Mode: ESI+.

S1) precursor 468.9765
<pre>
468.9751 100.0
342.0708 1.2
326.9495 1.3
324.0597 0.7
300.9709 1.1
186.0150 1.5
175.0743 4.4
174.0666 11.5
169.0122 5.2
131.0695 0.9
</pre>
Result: Fragments with one fitting formula: 131.0695 C6H11O3+. Tentative formulas, best first: C15H11NaO14P+ (score 0.41, explains 86%). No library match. Observed at 7.1 min.

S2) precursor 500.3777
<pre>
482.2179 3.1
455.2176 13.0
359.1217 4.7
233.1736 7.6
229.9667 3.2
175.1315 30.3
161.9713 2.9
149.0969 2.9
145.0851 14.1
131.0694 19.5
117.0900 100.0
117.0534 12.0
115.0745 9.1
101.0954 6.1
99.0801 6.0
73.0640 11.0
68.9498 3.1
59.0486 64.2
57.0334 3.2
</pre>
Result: Likely PPG (8), CC(O)COC(C)COC(C)COC(C)COC(C)COC(C)COC(C)COC(C)CO (C24H50O9, [M+NH4]+). Class: Organooxygen compounds. Observed at 7.1 min.
Peak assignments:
  233.1736: C12H25O4+
  175.1315: C9H19O3+
  145.0851: C7H13O3+
  131.0694: C6H11O3+
  117.0900: C6H13O2+
  117.0534: C5H9O3+
  115.0745: C6H11O2+
  101.0954: C6H13O+
  99.0801: C6H11O+
  73.0640: C4H9O+
  59.0486: C3H7O+
Structure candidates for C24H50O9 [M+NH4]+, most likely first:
  PPG (8), CC(O)COC(C)COC(C)COC(C)COC(C)COC(C)COC(C)COC(C)CO, p=0.75
  CC(O)COCC(C)OC(C)(C)OC(C)COCC(C)OC(C)(C)OC(C)COCC(C)O, p=0.05
  none of these, p=0.20

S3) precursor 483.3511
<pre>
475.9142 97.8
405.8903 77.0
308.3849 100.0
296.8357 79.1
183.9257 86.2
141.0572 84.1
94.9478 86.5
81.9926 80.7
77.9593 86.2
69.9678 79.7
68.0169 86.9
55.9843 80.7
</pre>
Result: Ion formula probably C24H51O9+. A better scan would help confirm this. Observed at 7.1 min.

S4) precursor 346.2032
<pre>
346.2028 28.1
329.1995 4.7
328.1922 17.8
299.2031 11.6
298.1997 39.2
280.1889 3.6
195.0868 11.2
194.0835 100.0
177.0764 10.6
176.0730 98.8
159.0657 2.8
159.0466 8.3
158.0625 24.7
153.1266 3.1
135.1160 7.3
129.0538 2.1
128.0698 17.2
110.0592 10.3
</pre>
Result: Ion formula probably C17H32NO4S+. Observed at 7.1 min.
Peak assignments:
  346.2028: C17H32NO4S+ precursor
  328.1922: C17H30NO3S+ (H2O lost)
  298.1997: C16H28NO4+ (CH4S lost)
  194.0835: C7H16NO3S+
  176.0730: C7H14NO2S+
  159.0466: C7H11O2S+
  158.0625: C7H12NOS+
  135.1160: C10H15+
  128.0698: C6H10NO2+
  110.0592: C6H8NO+

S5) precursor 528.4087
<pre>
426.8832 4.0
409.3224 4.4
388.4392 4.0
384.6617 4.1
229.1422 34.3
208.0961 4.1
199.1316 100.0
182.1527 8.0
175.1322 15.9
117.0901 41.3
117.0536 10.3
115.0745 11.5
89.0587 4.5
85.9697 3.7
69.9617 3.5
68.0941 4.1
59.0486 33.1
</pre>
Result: Ion C26H58NO9+, likely [M+NH4]+ of C26H54O9; structure open. Class: Organooxygen compounds. A better scan would help confirm this. Observed at 7.2 min.
Peak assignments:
  229.1422: C12H21O4+
  208.0961: C11H14NO3+
  199.1316: C11H19O3+
  182.1527: C11H20NO+
  175.1322: C9H19O3+
  117.0901: C6H13O2+
  117.0536: C5H9O3+
  115.0745: C6H11O2+
  89.0587: C4H9O2+
  59.0486: C3H7O+
Structure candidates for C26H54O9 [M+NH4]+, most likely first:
  CCOC(C)COC(C)COC(C)COC(C)COC(C)COC(C)COC(C)COC(C)CO, p=0.29
  CCOCC(C)OCC(C)OCC(C)OCC(C)OCC(C)OCC(C)OCC(C)OCC(C)O, p=0.15
  none of these, p=0.56

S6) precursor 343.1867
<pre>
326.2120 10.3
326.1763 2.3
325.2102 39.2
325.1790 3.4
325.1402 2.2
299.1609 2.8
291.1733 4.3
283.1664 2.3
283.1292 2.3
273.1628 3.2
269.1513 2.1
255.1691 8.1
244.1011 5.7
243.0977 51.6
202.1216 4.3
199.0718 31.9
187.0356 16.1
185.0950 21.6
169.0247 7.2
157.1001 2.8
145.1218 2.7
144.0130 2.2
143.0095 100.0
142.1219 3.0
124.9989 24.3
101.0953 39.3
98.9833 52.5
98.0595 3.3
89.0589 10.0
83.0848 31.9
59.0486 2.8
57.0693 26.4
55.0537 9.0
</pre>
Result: Tentatively bis(2-butoxyethyl) 2-hydroxyethyl phosphate, CCCCOCCOP(=O)(OCCO)OCCOCCCC or a related isomer (C14H31O7P, [M+H]+). Observed at 7.3 min.
Peak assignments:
  243.0977: C8H20O6P+
  199.0718: C6H16O5P+
  187.0356: C4H12O6P+
  185.0950: C13H13O+
  169.0247: C4H10O5P+
  143.0095: C2H8O5P+
  124.9989: C2H6O4P+
  101.0953: C6H13O+
  98.9833: H4O4P+
  89.0589: C4H9O2+
  83.0848: C6H11+
  57.0693: C4H9+
  55.0537: C4H7+
Structure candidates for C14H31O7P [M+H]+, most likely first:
  bis(2-butoxyethyl) 2-hydroxyethyl phosphate, CCCCOCCOP(=O)(OCCO)OCCOCCCC, p=0.39
  CCCCOCCOCCOP(=O)(O)OCCOCCCC (in silico), p=0.04
  none of these, p=0.57

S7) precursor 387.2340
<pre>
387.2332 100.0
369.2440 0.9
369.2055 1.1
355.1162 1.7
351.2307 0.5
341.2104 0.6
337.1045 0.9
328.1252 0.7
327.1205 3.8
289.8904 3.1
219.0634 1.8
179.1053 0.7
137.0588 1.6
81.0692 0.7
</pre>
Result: The ion is C18H36NaO7+. This ion alone may not settle the call. Observed at 7.3 min.

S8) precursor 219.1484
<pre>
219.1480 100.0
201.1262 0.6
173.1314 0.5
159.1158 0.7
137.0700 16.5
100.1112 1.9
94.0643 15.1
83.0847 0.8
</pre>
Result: Likely 1-cyclohexyl-3-phenylurea, O=C(Nc1ccccc1)NC1CCCCC1 (C13H18N2O, [M+H]+). Class: Benzene and substituted derivatives. Observed at 7.3 min.
Peak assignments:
  219.1480: C13H19N2O+ precursor
  159.1158: C12H15+ (CH4N2O lost)
  137.0700: C7H9N2O+ (C6H10 lost)
  100.1112: C6H14N+
  94.0643: C6H8N+
  83.0847: C6H11+
Structure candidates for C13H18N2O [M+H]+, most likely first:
  1-cyclohexyl-3-phenylurea, O=C(Nc1ccccc1)NC1CCCCC1, p=0.76
  none of these, p=0.24

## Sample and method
Source given for the study: environmental samples
Mass spectrometer: LTQ Orbitrap Elite
Material: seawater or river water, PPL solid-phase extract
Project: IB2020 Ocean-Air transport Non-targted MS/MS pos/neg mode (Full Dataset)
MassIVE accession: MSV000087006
